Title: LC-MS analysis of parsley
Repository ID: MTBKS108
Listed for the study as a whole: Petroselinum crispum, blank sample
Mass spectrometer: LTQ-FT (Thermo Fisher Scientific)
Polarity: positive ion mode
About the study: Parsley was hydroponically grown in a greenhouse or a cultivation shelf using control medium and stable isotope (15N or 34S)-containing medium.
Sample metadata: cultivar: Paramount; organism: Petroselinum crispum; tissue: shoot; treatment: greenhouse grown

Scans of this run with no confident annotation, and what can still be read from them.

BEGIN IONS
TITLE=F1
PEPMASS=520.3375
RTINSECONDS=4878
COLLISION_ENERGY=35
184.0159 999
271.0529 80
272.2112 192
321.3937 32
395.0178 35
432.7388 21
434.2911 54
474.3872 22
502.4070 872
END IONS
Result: Tentative composition C26H51NO7P+. A better scan would help confirm this. The spectrum may be mixed.

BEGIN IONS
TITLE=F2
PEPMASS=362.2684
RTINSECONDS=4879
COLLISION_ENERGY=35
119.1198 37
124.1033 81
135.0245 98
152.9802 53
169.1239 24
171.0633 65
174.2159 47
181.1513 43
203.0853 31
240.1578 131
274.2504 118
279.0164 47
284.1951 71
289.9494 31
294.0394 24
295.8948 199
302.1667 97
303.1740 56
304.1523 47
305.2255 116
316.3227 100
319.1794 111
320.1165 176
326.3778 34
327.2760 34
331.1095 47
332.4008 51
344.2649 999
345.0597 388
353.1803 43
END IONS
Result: Tentative composition C22H36NO3+. Much of the strong signal is not assigned to this ion.

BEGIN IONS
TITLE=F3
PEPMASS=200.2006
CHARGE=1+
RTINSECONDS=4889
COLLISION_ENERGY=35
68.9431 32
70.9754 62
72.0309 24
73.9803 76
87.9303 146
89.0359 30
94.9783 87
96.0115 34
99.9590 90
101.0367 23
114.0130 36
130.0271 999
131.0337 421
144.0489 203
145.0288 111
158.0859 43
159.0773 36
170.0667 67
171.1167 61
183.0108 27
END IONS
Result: Tentative composition C12H26NO+. Much of the strong signal is not assigned to this ion.

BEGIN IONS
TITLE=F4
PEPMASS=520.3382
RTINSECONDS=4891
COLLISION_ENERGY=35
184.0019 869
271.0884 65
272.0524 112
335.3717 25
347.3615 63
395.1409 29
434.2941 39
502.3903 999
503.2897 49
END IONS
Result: Tentative composition C26H51NO7P+. A better scan would help confirm this. Much of the strong signal is not assigned to this ion. The spectrum may be mixed.

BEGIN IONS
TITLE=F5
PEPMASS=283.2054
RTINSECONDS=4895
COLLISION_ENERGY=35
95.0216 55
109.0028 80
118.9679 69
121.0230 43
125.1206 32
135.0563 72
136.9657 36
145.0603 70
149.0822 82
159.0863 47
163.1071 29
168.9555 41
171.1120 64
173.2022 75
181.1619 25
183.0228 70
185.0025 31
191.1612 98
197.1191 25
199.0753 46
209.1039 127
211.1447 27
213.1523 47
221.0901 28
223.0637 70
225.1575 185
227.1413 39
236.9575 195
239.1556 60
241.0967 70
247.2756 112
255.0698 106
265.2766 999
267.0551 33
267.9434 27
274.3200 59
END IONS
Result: No annotation.

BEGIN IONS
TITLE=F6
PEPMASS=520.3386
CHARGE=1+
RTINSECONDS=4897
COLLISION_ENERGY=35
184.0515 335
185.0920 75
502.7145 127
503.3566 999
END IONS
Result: Tentative composition C26H51NO7P+. A better scan would help confirm this. Much of the strong signal is not assigned to this ion.

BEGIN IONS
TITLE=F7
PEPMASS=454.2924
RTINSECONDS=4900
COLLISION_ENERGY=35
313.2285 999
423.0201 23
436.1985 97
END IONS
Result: A weak lead: LPA 18:1, C21H41O7P, [M+NH4]+. Estimated probability 0.67.

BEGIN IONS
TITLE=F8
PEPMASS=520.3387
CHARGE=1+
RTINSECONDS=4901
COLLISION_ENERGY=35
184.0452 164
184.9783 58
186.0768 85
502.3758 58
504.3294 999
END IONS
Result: Tentative composition C26H51NO7P+. A better scan would help confirm this. Much of the strong signal is not assigned to this ion.
